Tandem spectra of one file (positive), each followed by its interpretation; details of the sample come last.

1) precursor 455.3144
**Big peaks (30-100%)** 413.2666 [C24H38NaO4+ (loss of C3H6)] / 414.2704 / 455.3136 [precursor]
**Mid-size peaks (10-30%)** 165.0914 [C10H13O2+]
**Small peaks (0-10%)** 57.0705 / 68.0653 / 69.0702 / 70.0654 / 81.0701 [C6H9+] / 89.0599 / 91.8879 / 93.0699 [C7H9+] / 95.0856 [C7H11+] / 107.0857 [C8H11+] / 109.1014 [C8H13+] / 121.1015 [C9H13+] / 122.1168 / 123.1171 [C9H15+] / 133.1016 [C10H13+] / 135.0807 [C9H11O+] / 135.1172 [C10H15+] / 136.0427 / 149.1327 / 161.0175 / 161.1325 / 163.1055 / 233.1901 [C16H25O+] / 255.0827 / 301.9938 / 305.0943 / 384.8029 / 414.2440 / 415.2736 / 416.0091 / 437.7166 / 449.8047
Best ion formula, uncertain: C27H44NaO4+. RT 4.7 min.
Structure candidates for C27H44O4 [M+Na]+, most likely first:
  0.32 Cc1c(C)c2c(c(C)c1O)CCC(C)(CCCC(C)CCCC(C)CCCC(=O)O)O2
  0.04 CC(C)OC(=O)CCC(C)C1CCC2C3CCC4CC(=O)CCC4(C)C3CC(O)C12C
  0.64 other

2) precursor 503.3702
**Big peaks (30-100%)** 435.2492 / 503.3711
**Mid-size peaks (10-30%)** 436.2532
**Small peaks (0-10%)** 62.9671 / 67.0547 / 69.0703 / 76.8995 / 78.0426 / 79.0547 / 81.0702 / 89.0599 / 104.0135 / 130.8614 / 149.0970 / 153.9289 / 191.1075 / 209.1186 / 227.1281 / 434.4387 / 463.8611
Fragments with one fitting formula: 89.0599 C4H9O2+, 81.0702 C6H9+, 79.0547 C6H7+, 69.0703 C5H9+, 67.0547 C5H7+. RT 4.7 min.

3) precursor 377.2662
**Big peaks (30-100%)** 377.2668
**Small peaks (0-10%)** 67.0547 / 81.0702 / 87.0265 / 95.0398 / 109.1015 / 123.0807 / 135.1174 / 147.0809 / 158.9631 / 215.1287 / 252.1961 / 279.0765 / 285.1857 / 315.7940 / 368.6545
Best ion formula, uncertain: C21H38NaO4+. A better scan would help confirm this. RT 4.7 min.

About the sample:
Source: Homo sapiens
Instrument: Q Exactive
Preparation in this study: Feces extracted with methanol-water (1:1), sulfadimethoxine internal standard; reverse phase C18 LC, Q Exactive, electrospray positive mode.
Material form: aqueous
Extract: methanol-water (1:1)
Material: feces
Treatment: vegan diet
Method: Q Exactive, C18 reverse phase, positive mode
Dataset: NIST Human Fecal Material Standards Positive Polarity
